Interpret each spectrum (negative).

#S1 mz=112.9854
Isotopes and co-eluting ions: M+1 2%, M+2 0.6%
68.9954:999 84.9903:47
[M-H]- of C2HF3O2; best candidate, uncertain: Trifluoroacetic acid, O=C(O)C(F)(F)F. It comes off at 1.6 min. Energy setting: 35.
Annotated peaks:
68.9954 CF3- (loss of CO2)
84.9903 CF3O- (loss of CO)
Possible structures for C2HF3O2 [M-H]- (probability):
Trifluoroacetic acid, O=C(O)C(F)(F)F, p=51%
none of these, p=49%

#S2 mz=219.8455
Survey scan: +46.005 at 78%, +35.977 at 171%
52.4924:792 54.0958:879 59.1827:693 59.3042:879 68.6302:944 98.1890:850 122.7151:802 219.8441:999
Likely inorganic or metal-containing ion. A better scan would help confirm this. It comes off at 1.6 min. Energy setting: 35.

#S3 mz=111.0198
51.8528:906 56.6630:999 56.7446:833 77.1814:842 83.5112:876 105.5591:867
Best ion formula, uncertain: C4H3N2O2-. Possibly formed in the source. Much of the strong signal is not assigned to this ion. The spectrum may be mixed. It comes off at 1.7 min. Energy setting: 35.

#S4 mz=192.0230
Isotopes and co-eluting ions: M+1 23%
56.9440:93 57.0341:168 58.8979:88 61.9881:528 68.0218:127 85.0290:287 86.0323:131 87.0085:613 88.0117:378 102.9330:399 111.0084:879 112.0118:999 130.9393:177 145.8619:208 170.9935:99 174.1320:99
Composition C6H7O7-; not identified further. What was isolated is the M+1 isotope of that ion. It comes off at 1.6 min. Energy setting: 35.

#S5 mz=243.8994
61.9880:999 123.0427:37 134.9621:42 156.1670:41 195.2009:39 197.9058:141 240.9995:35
Likely inorganic or metal-containing ion. A better scan would help confirm this. It comes off at 1.6 min. Energy setting: 35.

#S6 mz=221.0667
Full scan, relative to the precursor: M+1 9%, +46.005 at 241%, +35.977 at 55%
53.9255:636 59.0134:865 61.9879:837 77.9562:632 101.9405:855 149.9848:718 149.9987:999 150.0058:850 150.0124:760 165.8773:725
Best ion formula, uncertain: C8H13O7-. Much of the strong signal is not assigned to this ion. It comes off at 1.6 min. Energy setting: 35.

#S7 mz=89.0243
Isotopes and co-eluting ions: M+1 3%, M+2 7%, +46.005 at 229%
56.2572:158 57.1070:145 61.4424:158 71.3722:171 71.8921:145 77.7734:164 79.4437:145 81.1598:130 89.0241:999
Best ion formula, uncertain: C3H5O3-. A better scan would help confirm this. Much of the strong signal is not assigned to this ion. It comes off at 1.7 min. Energy setting: 35.

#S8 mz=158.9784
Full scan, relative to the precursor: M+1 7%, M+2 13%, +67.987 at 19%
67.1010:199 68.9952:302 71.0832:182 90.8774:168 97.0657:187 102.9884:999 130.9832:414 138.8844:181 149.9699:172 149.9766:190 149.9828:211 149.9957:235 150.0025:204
Likely magnesium adduct ion: MgC3H3O6-. A better scan would help confirm this. It comes off at 1.6 min. Energy setting: 35.

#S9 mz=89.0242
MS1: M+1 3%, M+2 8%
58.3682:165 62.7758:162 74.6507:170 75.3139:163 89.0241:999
Composition C3H5O3-; not identified further. A better scan would help confirm this. It comes off at 1.6 min. Energy setting: 35.

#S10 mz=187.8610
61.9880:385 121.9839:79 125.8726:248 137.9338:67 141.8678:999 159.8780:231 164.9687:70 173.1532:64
Likely inorganic or metal-containing ion. It comes off at 1.7 min. Energy setting: 35.

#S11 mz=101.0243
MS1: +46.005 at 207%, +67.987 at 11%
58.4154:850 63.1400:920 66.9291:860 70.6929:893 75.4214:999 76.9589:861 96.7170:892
Composition C4H5O3-; not identified further. A better scan would help confirm this. Much of the strong signal is not assigned to this ion. It comes off at 1.6 min. Energy setting: 35.

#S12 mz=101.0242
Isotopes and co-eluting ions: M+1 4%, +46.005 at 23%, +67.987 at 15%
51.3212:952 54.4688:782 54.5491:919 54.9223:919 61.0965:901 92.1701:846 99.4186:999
Composition C4H5O3-; not identified further. A better scan would help confirm this. Much of the strong signal is not assigned to this ion. It comes off at 1.6 min. Energy setting: 35.

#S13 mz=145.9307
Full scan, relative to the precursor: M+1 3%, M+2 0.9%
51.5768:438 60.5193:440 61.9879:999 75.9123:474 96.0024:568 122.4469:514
Likely inorganic or metal-containing ion. A better scan would help confirm this. It comes off at 1.7 min. Energy setting: 35.

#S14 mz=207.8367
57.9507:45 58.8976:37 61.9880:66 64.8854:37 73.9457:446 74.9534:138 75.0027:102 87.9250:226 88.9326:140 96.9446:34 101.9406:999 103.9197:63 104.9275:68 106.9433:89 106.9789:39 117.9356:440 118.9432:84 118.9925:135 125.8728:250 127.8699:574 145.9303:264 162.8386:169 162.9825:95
Likely inorganic or metal-containing ion. The spectrum may be mixed. It comes off at 1.7 min. Energy setting: 35.

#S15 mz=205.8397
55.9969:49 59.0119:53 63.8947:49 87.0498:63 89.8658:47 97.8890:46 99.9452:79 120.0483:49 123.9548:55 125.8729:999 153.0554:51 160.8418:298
Likely inorganic or metal-containing ion. It comes off at 1.6 min. Energy setting: 35.

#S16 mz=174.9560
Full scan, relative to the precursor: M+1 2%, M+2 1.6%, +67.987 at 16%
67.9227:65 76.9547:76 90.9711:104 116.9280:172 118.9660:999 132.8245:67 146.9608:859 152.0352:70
Likely calcium adduct ion: CaC3H3O6-. It comes off at 1.6 min. Energy setting: 35.

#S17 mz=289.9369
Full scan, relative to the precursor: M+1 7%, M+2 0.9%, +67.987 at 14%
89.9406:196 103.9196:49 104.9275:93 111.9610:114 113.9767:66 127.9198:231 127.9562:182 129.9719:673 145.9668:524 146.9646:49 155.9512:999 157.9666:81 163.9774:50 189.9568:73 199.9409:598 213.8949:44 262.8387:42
Likely inorganic or metal-containing ion. It comes off at 1.6 min. Energy setting: 35.

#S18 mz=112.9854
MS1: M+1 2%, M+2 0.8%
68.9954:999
[M-H]- of C2HF3O2; best candidate, uncertain: Trifluoroacetic acid, O=C(O)C(F)(F)F. Class: Carboxylic acids and derivatives. It comes off at 1.6 min. Energy setting: 35.
Annotated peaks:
68.9954 CF3- (loss of CO2)
Possible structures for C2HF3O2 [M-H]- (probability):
Trifluoroacetic acid, O=C(O)C(F)(F)F, p=51%
none of these, p=49%

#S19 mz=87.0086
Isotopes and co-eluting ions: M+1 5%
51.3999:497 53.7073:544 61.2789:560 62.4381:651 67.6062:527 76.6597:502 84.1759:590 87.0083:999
Composition C3H3O3-; not identified further. Possibly formed in the source. Much of the strong signal is not assigned to this ion. It comes off at 1.7 min. Energy setting: 35.

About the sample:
Sample origin: Vibrio cholerae
Mass spectrometer: Thermo Fusion Orbitrap
Study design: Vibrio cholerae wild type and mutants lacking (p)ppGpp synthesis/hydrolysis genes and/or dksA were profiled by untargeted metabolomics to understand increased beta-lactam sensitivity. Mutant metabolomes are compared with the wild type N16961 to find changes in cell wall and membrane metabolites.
Method: rp neg
Strain: N16961 background
Material: bacterial cells
Sample: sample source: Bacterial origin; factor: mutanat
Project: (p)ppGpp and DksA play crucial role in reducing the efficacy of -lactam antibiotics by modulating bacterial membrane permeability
